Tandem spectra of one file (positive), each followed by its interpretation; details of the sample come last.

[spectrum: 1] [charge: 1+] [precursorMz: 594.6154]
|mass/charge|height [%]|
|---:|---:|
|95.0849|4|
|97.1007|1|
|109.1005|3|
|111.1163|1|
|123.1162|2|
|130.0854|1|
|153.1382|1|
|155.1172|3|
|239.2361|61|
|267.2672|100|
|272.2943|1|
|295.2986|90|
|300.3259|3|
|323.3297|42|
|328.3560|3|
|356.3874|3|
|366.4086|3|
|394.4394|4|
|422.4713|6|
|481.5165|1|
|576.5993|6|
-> No annotation. RT = 3994 s

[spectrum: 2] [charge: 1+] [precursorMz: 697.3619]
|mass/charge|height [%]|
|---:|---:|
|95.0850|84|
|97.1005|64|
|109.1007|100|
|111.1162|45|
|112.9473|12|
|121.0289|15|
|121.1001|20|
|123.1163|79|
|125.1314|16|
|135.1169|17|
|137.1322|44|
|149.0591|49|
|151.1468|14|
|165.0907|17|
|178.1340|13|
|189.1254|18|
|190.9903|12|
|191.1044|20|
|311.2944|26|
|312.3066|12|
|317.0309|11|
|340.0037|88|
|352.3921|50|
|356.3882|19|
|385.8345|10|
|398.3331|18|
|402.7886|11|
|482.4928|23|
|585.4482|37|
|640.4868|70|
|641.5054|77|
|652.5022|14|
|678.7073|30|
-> Small ions: 151.1468 C11H19+, 137.1322 C10H17+, 135.1169 C10H15+, 125.1314 C9H17+, 123.1163 C9H15+, 121.1001 C9H13+, 111.1162 C8H15+, 109.1007 C8H13+, 97.1005 C7H13+, 95.0850 C7H11+. RT = 3998 s

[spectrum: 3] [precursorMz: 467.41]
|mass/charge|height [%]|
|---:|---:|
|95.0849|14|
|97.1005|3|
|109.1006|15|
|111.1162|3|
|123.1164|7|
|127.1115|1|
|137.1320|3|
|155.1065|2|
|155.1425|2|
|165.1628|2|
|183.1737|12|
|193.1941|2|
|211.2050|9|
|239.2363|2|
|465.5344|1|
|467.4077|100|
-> Small ions: 165.1628 C12H21+, 155.1425 C10H19O+, 155.1065 C9H15O2+, 137.1320 C10H17+, 127.1115 C8H15O+, 123.1164 C9H15+, 111.1162 C8H15+, 109.1006 C8H13+, 97.1005 C7H13+, 95.0849 C7H11+. RT = 4018 s

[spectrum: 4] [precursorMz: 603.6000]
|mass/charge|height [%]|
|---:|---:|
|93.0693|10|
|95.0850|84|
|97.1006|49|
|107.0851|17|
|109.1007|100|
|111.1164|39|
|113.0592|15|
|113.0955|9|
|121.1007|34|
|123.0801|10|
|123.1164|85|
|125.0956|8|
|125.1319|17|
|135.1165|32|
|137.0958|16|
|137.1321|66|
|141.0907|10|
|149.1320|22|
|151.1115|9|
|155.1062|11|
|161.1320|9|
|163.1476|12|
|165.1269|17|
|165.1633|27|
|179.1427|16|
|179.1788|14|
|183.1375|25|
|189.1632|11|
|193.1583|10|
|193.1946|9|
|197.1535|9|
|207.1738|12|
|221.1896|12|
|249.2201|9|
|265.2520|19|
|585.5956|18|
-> Small ions: 165.1633 C12H21+, 165.1269 C11H17O+, 163.1476 C12H19+, 161.1320 C12H17+, 155.1062 C9H15O2+, 151.1115 C10H15O+, 149.1320 C11H17+, 141.0907 C8H13O2+, 137.1321 C10H17+, 137.0958 C9H13O+, 135.1165 C10H15+, 125.1319 C9H17+, 125.0956 C8H13O+, 123.1164 C9H15+, 123.0801 C8H11O+, 121.1007 C9H13+, 113.0955 C7H13O+, 113.0592 C6H9O2+, 111.1164 C8H15+, 109.1007 C8H13+, 107.0851 C8H11+, 97.1006 C7H13+, 95.0850 C7H11+, 93.0693 C7H9+. RT = 4019 s

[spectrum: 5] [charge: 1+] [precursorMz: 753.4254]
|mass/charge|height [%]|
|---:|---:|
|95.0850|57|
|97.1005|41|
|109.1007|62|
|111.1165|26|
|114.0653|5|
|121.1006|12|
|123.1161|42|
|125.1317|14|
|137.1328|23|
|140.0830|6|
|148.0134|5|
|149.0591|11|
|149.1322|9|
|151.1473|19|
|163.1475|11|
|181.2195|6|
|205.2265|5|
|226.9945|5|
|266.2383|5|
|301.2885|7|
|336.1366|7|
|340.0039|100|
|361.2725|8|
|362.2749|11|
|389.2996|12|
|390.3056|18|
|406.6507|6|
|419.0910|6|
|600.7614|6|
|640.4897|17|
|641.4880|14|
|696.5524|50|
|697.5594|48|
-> Small ions: 163.1475 C12H19+, 151.1473 C11H19+, 149.1322 C11H17+, 125.1317 C9H17+, 123.1161 C9H15+, 121.1006 C9H13+, 114.0653 C4H8N3O+, 111.1165 C8H15+, 109.1007 C8H13+, 97.1005 C7H13+, 95.0850 C7H11+. RT = 4022 s

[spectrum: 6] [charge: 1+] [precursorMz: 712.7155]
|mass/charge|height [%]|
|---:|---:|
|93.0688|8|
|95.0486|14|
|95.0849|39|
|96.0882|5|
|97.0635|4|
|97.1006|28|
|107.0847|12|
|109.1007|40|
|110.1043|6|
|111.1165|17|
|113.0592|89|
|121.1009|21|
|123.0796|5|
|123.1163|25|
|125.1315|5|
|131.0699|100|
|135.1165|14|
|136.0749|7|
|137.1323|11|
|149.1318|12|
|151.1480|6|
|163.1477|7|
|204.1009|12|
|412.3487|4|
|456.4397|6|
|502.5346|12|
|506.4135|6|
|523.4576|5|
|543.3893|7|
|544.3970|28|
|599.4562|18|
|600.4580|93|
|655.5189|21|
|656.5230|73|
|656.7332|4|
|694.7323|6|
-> Small ions: 163.1477 C12H19+, 151.1480 C11H19+, 149.1318 C11H17+, 137.1323 C10H17+, 135.1165 C10H15+, 131.0699 C6H11O3+, 123.1163 C9H15+, 121.1009 C9H13+, 113.0592 C6H9O2+, 111.1165 C8H15+, 109.1007 C8H13+, 107.0847 C8H11+, 97.1006 C7H13+, 95.0849 C7H11+, 95.0486 C6H7O+. RT = 4025 s

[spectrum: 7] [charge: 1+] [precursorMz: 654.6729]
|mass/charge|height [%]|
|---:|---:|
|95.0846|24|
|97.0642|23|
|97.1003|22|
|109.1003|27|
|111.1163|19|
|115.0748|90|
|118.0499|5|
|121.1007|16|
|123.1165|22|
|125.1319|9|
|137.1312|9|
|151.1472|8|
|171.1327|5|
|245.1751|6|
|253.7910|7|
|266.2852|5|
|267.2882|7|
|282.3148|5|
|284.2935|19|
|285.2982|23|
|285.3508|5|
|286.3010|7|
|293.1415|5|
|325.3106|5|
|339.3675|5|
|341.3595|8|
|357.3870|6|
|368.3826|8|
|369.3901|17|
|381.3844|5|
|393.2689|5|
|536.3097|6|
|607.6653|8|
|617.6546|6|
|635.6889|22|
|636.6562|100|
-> Small ions: 151.1472 C11H19+, 125.1319 C9H17+, 123.1165 C9H15+, 121.1007 C9H13+, 118.0499 C4H8NO3+, 115.0748 C6H11O2+, 111.1163 C8H15+, 109.1003 C8H13+, 97.1003 C7H13+, 97.0642 C6H9O+, 95.0846 C7H11+. RT = 4029 s

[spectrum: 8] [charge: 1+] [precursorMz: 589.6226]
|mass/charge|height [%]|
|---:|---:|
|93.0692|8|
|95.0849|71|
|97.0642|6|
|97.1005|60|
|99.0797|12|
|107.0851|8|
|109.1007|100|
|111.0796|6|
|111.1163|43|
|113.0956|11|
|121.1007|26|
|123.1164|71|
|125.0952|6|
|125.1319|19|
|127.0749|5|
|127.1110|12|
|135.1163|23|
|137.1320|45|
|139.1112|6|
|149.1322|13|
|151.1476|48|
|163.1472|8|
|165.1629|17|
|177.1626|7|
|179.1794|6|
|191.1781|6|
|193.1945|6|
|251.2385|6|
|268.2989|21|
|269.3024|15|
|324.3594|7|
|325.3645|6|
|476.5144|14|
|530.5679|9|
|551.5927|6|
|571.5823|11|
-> Small ions: 165.1629 C12H21+, 163.1472 C12H19+, 151.1476 C11H19+, 149.1322 C11H17+, 139.1112 C9H15O+, 137.1320 C10H17+, 135.1163 C10H15+, 127.0749 C7H11O2+, 125.1319 C9H17+, 123.1164 C9H15+, 121.1007 C9H13+, 113.0956 C7H13O+, 111.1163 C8H15+, 109.1007 C8H13+, 107.0851 C8H11+, 97.1005 C7H13+, 97.0642 C6H9O+, 95.0849 C7H11+, 93.0692 C7H9+. RT = 4030 s

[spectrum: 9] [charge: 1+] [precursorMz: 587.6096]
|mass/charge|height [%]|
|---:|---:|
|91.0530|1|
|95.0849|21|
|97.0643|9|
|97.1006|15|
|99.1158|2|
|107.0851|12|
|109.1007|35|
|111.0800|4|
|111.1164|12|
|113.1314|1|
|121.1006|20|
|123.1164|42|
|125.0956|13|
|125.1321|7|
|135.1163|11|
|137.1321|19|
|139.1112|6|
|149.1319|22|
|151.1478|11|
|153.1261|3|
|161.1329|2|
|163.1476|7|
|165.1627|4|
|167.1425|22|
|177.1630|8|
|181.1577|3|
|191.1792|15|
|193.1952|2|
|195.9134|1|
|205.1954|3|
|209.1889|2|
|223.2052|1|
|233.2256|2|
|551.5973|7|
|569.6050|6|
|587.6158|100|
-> Small ions: 167.1425 C11H19O+, 165.1627 C12H21+, 163.1476 C12H19+, 151.1478 C11H19+, 149.1319 C11H17+, 139.1112 C9H15O+, 137.1321 C10H17+, 135.1163 C10H15+, 125.1321 C9H17+, 125.0956 C8H13O+, 123.1164 C9H15+, 121.1006 C9H13+, 111.1164 C8H15+, 111.0800 C7H11O+, 109.1007 C8H13+, 107.0851 C8H11+, 97.1006 C7H13+, 97.0643 C6H9O+, 95.0849 C7H11+. RT = 4042 s

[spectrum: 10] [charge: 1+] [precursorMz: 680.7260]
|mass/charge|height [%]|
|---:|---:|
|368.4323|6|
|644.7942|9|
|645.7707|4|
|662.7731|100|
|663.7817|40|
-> Likely inorganic or metal-containing ion. A better scan would help confirm this. RT = 4047 s

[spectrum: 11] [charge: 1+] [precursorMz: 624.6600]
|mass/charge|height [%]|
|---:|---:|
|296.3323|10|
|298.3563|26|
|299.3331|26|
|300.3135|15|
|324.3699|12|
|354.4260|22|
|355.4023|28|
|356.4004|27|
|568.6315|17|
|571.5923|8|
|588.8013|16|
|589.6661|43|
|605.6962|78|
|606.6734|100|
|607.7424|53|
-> Likely inorganic or metal-containing ion. A better scan would help confirm this. RT = 4050 s

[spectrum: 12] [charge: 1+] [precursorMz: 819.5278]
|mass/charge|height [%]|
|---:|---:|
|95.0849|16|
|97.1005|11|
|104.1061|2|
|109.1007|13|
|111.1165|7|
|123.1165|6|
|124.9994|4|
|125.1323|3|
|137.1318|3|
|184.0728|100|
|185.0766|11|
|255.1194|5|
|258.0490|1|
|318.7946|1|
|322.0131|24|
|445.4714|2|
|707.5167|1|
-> Small ions: 123.1165 C9H15+, 111.1165 C8H15+, 109.1007 C8H13+, 97.1005 C7H13+, 95.0849 C7H11+. RT = 4050 s

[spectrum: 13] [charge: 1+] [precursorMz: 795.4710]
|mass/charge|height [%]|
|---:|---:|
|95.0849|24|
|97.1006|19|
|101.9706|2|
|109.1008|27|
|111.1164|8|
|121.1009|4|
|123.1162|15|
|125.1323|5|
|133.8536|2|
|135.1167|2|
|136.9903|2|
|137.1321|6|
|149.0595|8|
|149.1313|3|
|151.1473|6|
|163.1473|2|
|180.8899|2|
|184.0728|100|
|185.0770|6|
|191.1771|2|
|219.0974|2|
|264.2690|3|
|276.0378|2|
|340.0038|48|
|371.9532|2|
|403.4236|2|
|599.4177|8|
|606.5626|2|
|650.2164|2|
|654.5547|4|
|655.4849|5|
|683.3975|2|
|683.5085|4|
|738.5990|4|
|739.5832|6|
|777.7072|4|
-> Small ions: 151.1473 C11H19+, 137.1321 C10H17+, 125.1323 C9H17+, 123.1162 C9H15+, 111.1164 C8H15+, 109.1008 C8H13+, 97.1006 C7H13+, 95.0849 C7H11+. RT = 4055 s

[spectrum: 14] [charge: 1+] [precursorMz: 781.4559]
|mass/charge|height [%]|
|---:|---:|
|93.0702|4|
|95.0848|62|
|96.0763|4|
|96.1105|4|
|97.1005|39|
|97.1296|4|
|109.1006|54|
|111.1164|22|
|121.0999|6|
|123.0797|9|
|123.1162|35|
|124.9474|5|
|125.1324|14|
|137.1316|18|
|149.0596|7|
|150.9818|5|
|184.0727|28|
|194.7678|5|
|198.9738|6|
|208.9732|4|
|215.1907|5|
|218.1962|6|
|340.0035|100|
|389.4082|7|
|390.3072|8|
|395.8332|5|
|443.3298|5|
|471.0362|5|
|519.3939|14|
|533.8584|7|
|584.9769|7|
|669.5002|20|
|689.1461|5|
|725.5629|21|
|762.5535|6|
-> Small ions: 137.1316 C10H17+, 125.1324 C9H17+, 123.1162 C9H15+, 111.1164 C8H15+, 109.1006 C8H13+, 97.1005 C7H13+, 95.0848 C7H11+. RT = 4058 s

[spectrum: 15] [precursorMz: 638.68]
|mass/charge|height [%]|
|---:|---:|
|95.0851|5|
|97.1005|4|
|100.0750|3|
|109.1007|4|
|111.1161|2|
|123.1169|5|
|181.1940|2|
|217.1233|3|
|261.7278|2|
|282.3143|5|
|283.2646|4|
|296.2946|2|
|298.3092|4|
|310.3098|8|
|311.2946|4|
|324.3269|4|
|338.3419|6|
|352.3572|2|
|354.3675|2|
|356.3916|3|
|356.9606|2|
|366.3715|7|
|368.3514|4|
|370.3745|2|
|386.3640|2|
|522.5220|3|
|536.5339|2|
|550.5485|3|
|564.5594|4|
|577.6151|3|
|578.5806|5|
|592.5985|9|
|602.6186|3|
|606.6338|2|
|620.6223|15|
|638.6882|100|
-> Small ions: 123.1169 C9H15+, 111.1161 C8H15+, 109.1007 C8H13+, 97.1005 C7H13+, 95.0851 C7H11+. RT = 4060 s

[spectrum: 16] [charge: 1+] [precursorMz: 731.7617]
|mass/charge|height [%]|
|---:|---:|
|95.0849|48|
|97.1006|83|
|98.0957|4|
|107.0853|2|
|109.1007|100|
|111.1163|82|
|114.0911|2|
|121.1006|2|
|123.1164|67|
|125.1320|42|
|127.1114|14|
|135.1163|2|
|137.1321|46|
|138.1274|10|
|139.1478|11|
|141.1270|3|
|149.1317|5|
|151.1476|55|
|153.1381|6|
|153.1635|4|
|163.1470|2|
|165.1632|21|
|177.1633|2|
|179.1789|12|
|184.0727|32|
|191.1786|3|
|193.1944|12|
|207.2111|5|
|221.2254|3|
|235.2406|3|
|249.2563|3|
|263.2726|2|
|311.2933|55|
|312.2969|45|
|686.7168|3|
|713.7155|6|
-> Small ions: 165.1632 C12H21+, 153.1381 C9H17N2+, 151.1476 C11H19+, 139.1478 C10H19+, 138.1274 C9H16N+, 137.1321 C10H17+, 127.1114 C8H15O+, 125.1320 C9H17+, 123.1164 C9H15+, 111.1163 C8H15+, 109.1007 C8H13+, 97.1006 C7H13+, 95.0849 C7H11+. RT = 4064 s

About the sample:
Species: Homo sapiens
Instrument: LTQ Orbitrap Velos
Study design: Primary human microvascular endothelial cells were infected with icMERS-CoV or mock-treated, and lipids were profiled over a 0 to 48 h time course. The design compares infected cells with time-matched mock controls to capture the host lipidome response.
Sample metadata: treatment: mock infection; time: 12 h; extract: MPLEx chloroform phase (lipids); method: lipidomics, positive mode, HSS T3 column, LTQ Orbitrap Velos; material: primary human microvascular endothelial cells
Project: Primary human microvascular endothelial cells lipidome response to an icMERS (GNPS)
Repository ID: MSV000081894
